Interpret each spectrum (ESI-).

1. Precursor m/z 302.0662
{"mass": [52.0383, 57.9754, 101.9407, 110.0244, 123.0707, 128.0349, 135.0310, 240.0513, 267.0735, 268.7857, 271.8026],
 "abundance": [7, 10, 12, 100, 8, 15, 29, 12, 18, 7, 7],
 "ann": ["", "", "", "C5H4NO2-", "", "C5H6NO3-", "C5H3N4O-", "", "", "", ""]}
Interpretation: Ion formula probably C10H13ClN5O4-. Another ion of the same compound would help confirm this. The spectrum may be mixed. tR 3.9 min. CE 35.

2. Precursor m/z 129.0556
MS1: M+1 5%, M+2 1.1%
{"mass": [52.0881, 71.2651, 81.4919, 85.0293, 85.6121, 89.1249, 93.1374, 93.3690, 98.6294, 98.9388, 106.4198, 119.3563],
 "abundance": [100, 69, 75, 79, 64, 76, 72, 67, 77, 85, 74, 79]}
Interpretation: Ion formula probably C6H9O3-. Some main peaks are unassigned, so the spectrum may be mixed. tR 3.8 min. CE 35.

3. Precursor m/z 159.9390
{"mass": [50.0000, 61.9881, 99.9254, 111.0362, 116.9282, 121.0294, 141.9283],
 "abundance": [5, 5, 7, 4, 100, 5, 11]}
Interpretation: Likely inorganic or metal-containing ion. tR 3.7 min. CE 35.

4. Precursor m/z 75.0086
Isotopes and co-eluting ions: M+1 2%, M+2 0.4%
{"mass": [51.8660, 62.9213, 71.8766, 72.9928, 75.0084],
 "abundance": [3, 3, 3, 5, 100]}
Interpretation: Ion formula probably C2H3O3-. tR 3.8 min. CE 35.

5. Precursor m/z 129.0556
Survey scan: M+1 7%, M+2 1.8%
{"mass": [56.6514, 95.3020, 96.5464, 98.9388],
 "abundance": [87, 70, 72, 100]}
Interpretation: Ion formula probably C6H9O3-. This scan alone may not settle the call. Some main peaks are unassigned, so the spectrum may be mixed. tR 3.9 min. CE 35.

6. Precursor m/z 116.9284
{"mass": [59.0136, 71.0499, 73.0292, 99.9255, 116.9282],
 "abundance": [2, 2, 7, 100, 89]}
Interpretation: Likely inorganic or metal-containing ion. tR 3.7 min. CE 35.

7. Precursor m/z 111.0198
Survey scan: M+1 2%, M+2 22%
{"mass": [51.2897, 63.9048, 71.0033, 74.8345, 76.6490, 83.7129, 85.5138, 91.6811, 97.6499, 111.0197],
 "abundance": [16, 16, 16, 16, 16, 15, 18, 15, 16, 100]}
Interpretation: Ion formula probably C4H3N2O2-. May be an in-source fragment. Some main peaks are unassigned, so the spectrum may be mixed. tR 3.8 min. CE 35.

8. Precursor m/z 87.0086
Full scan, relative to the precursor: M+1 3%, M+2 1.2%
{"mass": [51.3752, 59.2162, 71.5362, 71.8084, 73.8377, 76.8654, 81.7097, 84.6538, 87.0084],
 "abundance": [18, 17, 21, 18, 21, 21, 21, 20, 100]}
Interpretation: Ion formula C3H3O3-; adduct and structure open. May be an in-source fragment. Some main peaks are unassigned, so the spectrum may be mixed. tR 3.9 min. CE 35.

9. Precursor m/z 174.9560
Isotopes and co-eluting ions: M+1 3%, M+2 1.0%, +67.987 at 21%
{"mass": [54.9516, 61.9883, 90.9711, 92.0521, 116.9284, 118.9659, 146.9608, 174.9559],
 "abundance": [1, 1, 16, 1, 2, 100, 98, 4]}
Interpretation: Probably not a sample metabolite as such: calcium adduct ion, CaC3H3O6-. tR 3.7 min. CE 35.

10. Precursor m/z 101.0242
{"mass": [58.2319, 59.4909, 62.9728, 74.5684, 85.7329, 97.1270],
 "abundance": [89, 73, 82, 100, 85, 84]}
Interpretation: Ion formula probably C4H5O3-. This scan alone may not settle the call. Some main peaks are unassigned, so the spectrum may be mixed. The spectrum may be mixed. tR 3.8 min. CE 35.

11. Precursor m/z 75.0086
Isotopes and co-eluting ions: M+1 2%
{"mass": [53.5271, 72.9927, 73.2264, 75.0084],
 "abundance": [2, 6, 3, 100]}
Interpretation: Ion formula C2H3O3-; adduct and structure open. This scan alone may not settle the call. tR 3.8 min. CE 35.

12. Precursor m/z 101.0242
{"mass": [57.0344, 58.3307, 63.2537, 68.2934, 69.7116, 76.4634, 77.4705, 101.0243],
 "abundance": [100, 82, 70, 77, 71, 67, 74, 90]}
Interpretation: Ion formula probably C4H5O3-. This scan alone may not settle the call. Some main peaks are unassigned, so the spectrum may be mixed. The spectrum may be mixed. tR 3.7 min. CE 35.

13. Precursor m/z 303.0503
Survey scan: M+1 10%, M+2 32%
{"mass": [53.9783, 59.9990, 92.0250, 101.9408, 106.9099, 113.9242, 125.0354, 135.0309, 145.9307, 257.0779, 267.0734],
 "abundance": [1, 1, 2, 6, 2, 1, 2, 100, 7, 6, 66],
 "ann": ["", "", "", "", "", "", "", "C5H3N4O- (piece *n1cnc2c(=O)nc[nH]c21)", "", "", "C10H11N4O5-"]}
Interpretation: Likely Inosine, O=c1nc[nH]c2c1ncn2C1OC(CO)C(O)C1O (C10H12N4O5, [M+Cl]-). Class: Purine nucleosides. tR 3.9 min. CE 35.
Structure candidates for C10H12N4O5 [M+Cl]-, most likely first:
0.79 Inosine, O=c1nc[nH]c2c1ncn2C1OC(CO)C(O)C1O
0.04 O=c1[nH]cnc2ncn(C3OC(CO)C(O)C3O)c12
0.17 none of these

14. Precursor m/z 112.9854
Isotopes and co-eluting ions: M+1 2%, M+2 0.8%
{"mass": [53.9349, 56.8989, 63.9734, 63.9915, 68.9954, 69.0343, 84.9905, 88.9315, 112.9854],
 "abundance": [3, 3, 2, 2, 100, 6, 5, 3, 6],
 "ann": ["", "", "", "", "CF3-", "", "CF3O-", "", "C2F3O2- (precursor)"]}
Interpretation: Likely Trifluoroacetic acid, O=C(O)C(F)(F)F (C2HF3O2, [M-H]-). Class: Carboxylic acids and derivatives. tR 3.9 min. CE 35.
Structure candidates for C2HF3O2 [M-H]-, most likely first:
0.81 Trifluoroacetic acid, O=C(O)C(F)(F)F
0.19 none of these

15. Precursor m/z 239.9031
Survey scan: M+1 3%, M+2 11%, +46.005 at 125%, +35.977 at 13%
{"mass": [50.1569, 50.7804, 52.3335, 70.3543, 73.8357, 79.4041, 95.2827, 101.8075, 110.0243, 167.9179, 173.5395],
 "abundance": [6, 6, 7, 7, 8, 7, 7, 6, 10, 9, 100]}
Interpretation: Likely inorganic or metal-containing ion. This scan alone may not settle the call. tR 3.9 min. CE 35.

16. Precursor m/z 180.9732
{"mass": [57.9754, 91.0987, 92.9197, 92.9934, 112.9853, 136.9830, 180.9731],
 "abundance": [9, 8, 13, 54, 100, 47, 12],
 "ann": ["", "", "", "", "C2F3O2-", "C2HF3NaO2-", "C3HF3NaO4- (precursor)"]}
Interpretation: [M-H+HCOONa]- of C2HF3O2; best candidate, uncertain: Trifluoroacetic acid, O=C(O)C(F)(F)F. Another ion of the same compound would help confirm this. The spectrum may be mixed. tR 3.8 min. CE 35.

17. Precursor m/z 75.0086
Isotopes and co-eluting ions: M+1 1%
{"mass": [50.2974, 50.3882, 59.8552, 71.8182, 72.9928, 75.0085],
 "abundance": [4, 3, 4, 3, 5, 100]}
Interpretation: Ion formula C2H3O3-; adduct and structure open. This scan alone may not settle the call. tR 3.9 min. CE 35.

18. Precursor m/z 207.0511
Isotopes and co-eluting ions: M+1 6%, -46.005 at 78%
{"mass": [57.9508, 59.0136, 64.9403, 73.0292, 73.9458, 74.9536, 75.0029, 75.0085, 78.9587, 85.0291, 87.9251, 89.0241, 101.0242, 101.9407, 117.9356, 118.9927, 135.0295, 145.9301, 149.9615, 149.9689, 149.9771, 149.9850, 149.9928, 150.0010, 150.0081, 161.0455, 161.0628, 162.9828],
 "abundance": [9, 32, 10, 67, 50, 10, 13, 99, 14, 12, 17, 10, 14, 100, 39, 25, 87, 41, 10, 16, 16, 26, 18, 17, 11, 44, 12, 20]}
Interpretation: Ion formula C7H11O7-; adduct and structure open. This scan alone may not settle the call. Some main peaks are unassigned, so the spectrum may be mixed. tR 3.7 min. CE 35.

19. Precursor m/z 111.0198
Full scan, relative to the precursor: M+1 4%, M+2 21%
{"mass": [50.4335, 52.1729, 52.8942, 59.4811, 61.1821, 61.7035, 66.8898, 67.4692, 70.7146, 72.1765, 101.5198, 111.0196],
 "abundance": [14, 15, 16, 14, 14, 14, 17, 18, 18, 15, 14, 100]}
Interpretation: Ion formula C4H3N2O2-; adduct and structure open. May be an in-source fragment. Some main peaks are unassigned, so the spectrum may be mixed. tR 3.9 min. CE 35.

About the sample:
Species: Homo sapiens
Acquired on: Thermo Fusion Tribrid Orbitrap
Treatment: before FMT-AID
Material: colon biopsy
Clinical group: ulcerative colitis
This injection: sample source: Biopsy; factor: Pre-FMT; chromatography: Reversed phase; ACQUITY UPLC CSH C18 (100 x 1 mm, 1.7 um)
Study: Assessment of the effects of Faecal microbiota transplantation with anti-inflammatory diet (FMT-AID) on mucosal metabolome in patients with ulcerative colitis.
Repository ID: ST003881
